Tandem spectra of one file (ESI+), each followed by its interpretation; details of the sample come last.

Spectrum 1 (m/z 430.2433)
tall (over 33%): 216.123 [C10H18NO4+] | medium (8 to 33%): 81.070 [C6H9+]	84.081 [C5H10N+ tetrahydropyridinium (piperidine type)]	89.060 [C4H9O2+ (*CCC(=O)OC)]	115.039 [C5H7O3+ (*C(=O)CCC(=O)OC)]	123.117 [C9H15+]	159.065 [C7H11O4+ (*CCOC(=O)CCC(=O)OC)]	430.244 [C21H36NO8+ precursor] | short (up to 8%): 87.044 [C4H7O2+ (*CCC(=O)OC)]	99.044 [C5H7O2+]	102.091 [C5H12NO+]	133.086 [C6H13O3+]	176.092 [C7H14NO4+]	242.139 [C12H20NO4+]
Interpretation: Likely COC(=O)CCC(=O)OCCN1C(C)(C)CC(OC(=O)CCC(=O)OC)CC1(C)C (C21H35NO8, [M+H]+). Estimated probability 0.77. Elutes at 2.2 min.
Structure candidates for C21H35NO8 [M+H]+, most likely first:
  COC(=O)CCC(=O)OCCN1C(C)(C)CC(OC(=O)CCC(=O)OC)CC1(C)C: 0.77
  something else: 0.23

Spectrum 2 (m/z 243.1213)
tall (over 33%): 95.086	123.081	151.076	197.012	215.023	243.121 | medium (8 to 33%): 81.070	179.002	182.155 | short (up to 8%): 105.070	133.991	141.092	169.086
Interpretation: Small ions: 141.092 C8H13O2+, 105.070 C8H9+, 95.086 C7H11+, 81.070 C6H9+. No confident formula. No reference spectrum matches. Elutes at 2.1 min.

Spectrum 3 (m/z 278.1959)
tall (over 33%): 151.076 [C9H11O2+]	183.102 [C10H15O3+ loss of C3H13NO2] | medium (8 to 33%): 80.948	105.070 [C8H9+]	107.050 [C7H7O+]	123.080 [C8H11O+]	228.161 | short (up to 8%): 84.960	125.060	165.092 [C10H13O2+]	197.118 [C11H17O3+ loss of C2H11NO2]	225.113	232.879	250.890
Interpretation: Likely formula C13H24O5 ([M+NH4]+, ion C13H28NO5+). This scan alone may not settle the call. Estimated probability 0.82. Elutes at 2.2 min.

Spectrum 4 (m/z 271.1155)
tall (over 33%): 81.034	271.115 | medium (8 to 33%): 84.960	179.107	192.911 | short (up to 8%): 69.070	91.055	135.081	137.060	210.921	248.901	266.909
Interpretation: Likely inorganic or metal-containing ion. This scan alone may not settle the call. Estimated probability 0.78. Elutes at 2.2 min.

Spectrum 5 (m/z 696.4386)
tall (over 33%): 89.060 [C4H9O2+ (*CCOCCO)]	133.086 [C6H13O3+ (*CCOCCOCCO)] | medium (8 to 33%): 87.044 [C4H7O2+]	177.113 [C8H17O4+ (*CCOCCOCCOCCO)] | short (up to 8%): 131.070 [C6H11O3+]
Interpretation: Likely HO-PEG15-OH, OCCOCCOCCOCCOCCOCCOCCOCCOCCOCCOCCOCCOCCOCCOCCO (C30H62O16, [M+NH4]+). Estimated probability 0.89. Elutes at 2.3 min.
Structure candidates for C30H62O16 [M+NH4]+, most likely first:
  HO-PEG15-OH, OCCOCCOCCOCCOCCOCCOCCOCCOCCOCCOCCOCCOCCOCCOCCO: 0.89
  something else: 0.11

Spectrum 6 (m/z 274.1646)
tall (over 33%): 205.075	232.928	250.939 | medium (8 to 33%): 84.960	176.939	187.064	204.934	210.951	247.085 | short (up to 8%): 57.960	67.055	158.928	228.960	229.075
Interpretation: Best ion formula, uncertain: C13H24NO5+. Another ion of the same compound would help confirm this. Much of the strong signal is not assigned to this ion. Elutes at 2.2 min.

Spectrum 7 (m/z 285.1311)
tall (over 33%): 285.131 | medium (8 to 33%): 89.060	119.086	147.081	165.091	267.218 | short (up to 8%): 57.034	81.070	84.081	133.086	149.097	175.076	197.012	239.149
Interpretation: Small ions: 149.097 C10H13O+, 119.086 C9H11+, 89.060 C4H9O2+, 84.081 C5H10N+, 81.070 C6H9+, 57.034 C3H5O+. No confident formula. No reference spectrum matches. Elutes at 2.2 min.

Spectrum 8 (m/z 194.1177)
tall (over 33%): 135.044 [C8H7O2+ loss of C3H9N]	194.118 [C11H16NO2+ precursor] | medium (8 to 33%): 58.066 [C3H8N+] | short (up to 8%): 89.060	107.049 [C7H7O+ loss of C4H9NO]
Interpretation: Likely formula C11H16NO2 ([M]+, ion C11H16NO2+). Estimated probability 0.87. Elutes at 2.2 min.
Structure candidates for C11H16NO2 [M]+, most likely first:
  (4-carboxyphenyl)methyl-trimethylazanium, C[N+](C)(C)Cc1ccc(C(=O)O)cc1: 0.57
  (3-carboxyphenyl)methyl-trimethylazanium, C[N+](C)(C)Cc1cccc(C(=O)O)c1: 0.06
  something else: 0.37

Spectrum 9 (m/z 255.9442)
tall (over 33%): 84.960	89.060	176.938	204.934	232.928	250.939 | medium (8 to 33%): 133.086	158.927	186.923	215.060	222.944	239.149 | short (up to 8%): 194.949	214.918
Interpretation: Likely inorganic or metal-containing ion. Estimated probability 0.80. Elutes at 2.1 min.

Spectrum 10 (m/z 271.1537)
tall (over 33%): 81.034 [C5H5O+]	84.960 | medium (8 to 33%): 179.107 [C11H15O2+ loss of C3H8O3]	192.911	197.117 [C11H17O3+ loss of C3H6O2]	210.921	248.901 | short (up to 8%): 69.070 [C5H9+]	82.945	133.102 [C10H13+]	151.111 [C10H15O+]	209.763	253.144 [C14H21O4+ loss of H2O]	266.911
Interpretation: Best ion formula, uncertain: C14H23O5+. Estimated probability 0.60. Elutes at 2.2 min.

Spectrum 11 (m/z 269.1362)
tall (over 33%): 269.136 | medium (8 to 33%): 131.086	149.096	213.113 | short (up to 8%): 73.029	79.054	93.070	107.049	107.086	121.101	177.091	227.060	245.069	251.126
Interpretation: Losses from the precursor: H2O to 251.126. Small ions: 131.086 C10H11+, 107.086 C8H11+, 93.070 C7H9+, 79.054 C6H7+, 73.029 C3H5O2+. Ranked ion formulas (unconfirmed): C12H22NaO5+, score 0.33. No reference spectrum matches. Elutes at 2.3 min.

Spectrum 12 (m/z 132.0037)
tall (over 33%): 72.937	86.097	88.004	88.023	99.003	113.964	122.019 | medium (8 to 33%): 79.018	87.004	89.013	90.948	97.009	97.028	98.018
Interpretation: No confident formula. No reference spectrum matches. Elutes at 2.1 min.

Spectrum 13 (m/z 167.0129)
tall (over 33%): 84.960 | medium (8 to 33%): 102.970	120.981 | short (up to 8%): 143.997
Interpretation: Reads as calcium adduct ion (CaC5H7N2O2+). Estimated probability 0.89. Elutes at 2.1 min.

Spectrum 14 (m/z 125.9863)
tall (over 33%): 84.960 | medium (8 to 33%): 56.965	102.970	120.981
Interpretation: Reads as calcium adduct ion (CaC3H4NO2+). Estimated probability 0.65. Elutes at 2.1 min.

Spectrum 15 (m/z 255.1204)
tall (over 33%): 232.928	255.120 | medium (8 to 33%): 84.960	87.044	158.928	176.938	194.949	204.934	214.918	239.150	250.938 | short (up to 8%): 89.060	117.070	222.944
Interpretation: Likely inorganic or metal-containing ion. Estimated probability 0.80. Elutes at 2.2 min.

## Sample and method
Source given for the study: environmental samples
Instrument: Q Exactive
Preparation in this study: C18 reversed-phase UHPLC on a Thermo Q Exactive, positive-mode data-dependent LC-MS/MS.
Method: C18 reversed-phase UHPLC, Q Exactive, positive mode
Dataset: EMP 500 Metabolomics
Keywords: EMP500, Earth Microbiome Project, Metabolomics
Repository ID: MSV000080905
